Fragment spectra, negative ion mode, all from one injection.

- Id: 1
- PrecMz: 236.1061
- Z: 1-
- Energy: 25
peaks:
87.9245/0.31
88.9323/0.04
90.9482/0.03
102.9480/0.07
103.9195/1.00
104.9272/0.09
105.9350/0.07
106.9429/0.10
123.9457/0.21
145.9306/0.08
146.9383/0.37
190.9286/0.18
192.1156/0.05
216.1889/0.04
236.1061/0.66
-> Reads as inorganic or metal-containing ion. Confidence 0.80. The spectrum may be mixed. RT = 18.3 min

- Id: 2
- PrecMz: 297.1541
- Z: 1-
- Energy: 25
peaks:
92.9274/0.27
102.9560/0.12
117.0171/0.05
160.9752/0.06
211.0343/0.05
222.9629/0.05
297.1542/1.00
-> Reads as inorganic or metal-containing ion. Confidence 0.80. RT = 18.3 min

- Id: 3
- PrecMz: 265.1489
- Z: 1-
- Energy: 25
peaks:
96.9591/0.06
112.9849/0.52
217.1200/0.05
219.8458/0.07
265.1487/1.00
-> Ion formula probably C12H25O4S-. RT = 18.3 min

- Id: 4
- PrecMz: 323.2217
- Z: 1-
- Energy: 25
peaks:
102.9560/0.21
135.8560/0.04
216.9865/0.06
255.2339/1.00 = C16H31O2- loss of CHNaO2
265.1475/0.05
323.2219/0.37 = C17H32NaO4- precursor
-> Ion formula probably C17H32NaO4-. Another ion of the same compound would help confirm this. Confidence 0.75. RT = 18.3 min

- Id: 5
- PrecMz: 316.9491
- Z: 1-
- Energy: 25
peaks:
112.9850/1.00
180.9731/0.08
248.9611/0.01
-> Probably not a sample metabolite as such: salt cluster ion, C5HO6F6Na2-. Confidence 0.95. RT = 18.3 min

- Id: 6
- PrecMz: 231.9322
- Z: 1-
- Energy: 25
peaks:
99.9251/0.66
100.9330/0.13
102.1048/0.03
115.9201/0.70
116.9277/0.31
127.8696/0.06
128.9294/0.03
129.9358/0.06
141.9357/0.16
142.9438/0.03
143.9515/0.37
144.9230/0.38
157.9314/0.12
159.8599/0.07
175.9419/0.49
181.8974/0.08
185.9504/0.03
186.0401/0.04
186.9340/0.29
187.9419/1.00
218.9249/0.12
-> Reads as inorganic or metal-containing ion. Confidence 0.80. RT = 18.3 min

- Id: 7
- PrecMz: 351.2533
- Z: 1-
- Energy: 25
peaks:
101.9857/0.05
107.0205/0.06
136.0944/0.06
146.9825/0.07
215.2225/0.11
283.0828/0.07
283.2652/1.00 = C18H35O2- loss of CHNaO2
351.2540/0.49 = C19H36NaO4- precursor
-> Ion formula probably C19H36NaO4-. Another ion of the same compound would help confirm this. Confidence 0.80. RT = 18.3 min

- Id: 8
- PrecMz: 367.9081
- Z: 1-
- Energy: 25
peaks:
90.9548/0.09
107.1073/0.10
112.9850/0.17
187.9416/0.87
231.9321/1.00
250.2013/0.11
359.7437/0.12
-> Reads as inorganic or metal-containing ion. Confidence 0.80. RT = 18.3 min

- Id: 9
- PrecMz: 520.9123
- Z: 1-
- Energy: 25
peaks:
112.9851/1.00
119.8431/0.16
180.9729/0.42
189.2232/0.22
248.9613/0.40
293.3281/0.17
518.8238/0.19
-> Reads as inorganic or metal-containing ion. Confidence 0.80. RT = 18.3 min

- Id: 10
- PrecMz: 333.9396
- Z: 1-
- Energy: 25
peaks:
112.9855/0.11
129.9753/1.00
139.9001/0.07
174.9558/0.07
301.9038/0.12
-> Reads as inorganic or metal-containing ion. Confidence 0.80. RT = 18.3 min

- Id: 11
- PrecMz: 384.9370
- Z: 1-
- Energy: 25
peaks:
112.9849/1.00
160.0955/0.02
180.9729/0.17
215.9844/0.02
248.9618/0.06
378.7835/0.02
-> Probably not a sample metabolite as such: salt cluster ion, C6O6F9Na2-. Confidence 0.96. RT = 18.3 min

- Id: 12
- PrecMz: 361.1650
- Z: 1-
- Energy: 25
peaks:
84.0999/0.09
89.0235/0.21
157.0117/0.64 = C4H6NaO5-
216.0900/0.23
221.1552/0.44 = C14H21O2-
236.1060/1.00 = C13H16O4-•
293.1756/0.57
361.1682/0.17 = C18H26NaO6- precursor
-> Likely formula C17H26O4 ([M-H+HCOONa]-, ion C18H26NaO6-). Another ion of the same compound would help confirm this. Confidence 0.88. RT = 18.4 min

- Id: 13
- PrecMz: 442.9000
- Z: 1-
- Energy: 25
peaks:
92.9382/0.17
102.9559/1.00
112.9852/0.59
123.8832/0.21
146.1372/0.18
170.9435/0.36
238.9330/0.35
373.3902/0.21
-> Reads as inorganic or metal-containing ion. Confidence 0.80. RT = 18.4 min

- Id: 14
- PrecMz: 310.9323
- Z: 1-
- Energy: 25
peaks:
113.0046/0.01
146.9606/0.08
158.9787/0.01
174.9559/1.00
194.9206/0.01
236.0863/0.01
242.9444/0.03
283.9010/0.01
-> Reads as inorganic or metal-containing ion. Confidence 0.80. The spectrum may be mixed. RT = 18.4 min

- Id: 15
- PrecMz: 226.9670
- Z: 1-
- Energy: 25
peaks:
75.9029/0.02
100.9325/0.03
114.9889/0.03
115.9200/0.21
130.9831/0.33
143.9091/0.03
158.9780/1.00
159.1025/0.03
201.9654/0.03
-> Reads as inorganic or metal-containing ion. Confidence 0.80. RT = 18.4 min

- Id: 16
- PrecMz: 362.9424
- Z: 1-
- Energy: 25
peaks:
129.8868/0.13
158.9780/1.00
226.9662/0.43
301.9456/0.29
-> Reads as inorganic or metal-containing ion. Confidence 0.80. RT = 18.4 min

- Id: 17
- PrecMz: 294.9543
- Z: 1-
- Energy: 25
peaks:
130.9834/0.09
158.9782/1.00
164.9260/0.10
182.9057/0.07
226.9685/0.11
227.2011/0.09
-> Reads as inorganic or metal-containing ion. Confidence 0.80. RT = 18.4 min

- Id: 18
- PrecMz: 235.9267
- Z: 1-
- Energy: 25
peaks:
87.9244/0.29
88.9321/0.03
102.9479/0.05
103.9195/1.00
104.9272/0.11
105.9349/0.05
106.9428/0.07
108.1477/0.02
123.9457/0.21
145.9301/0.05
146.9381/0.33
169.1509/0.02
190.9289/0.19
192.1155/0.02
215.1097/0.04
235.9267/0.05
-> Reads as inorganic or metal-containing ion. Confidence 0.80. RT = 18.4 min

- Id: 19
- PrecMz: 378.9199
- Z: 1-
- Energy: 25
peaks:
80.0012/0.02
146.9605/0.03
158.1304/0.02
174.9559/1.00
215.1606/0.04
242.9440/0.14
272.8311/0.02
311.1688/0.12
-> Reads as inorganic or metal-containing ion. Confidence 0.80. RT = 18.4 min

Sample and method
Organism: Homo sapiens
MS platform: ABI Sciex 6600 TripleTOF
Material: Cultured cells
Strain: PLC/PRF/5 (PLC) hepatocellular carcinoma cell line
Genotype: circLARP2 knockout
Sample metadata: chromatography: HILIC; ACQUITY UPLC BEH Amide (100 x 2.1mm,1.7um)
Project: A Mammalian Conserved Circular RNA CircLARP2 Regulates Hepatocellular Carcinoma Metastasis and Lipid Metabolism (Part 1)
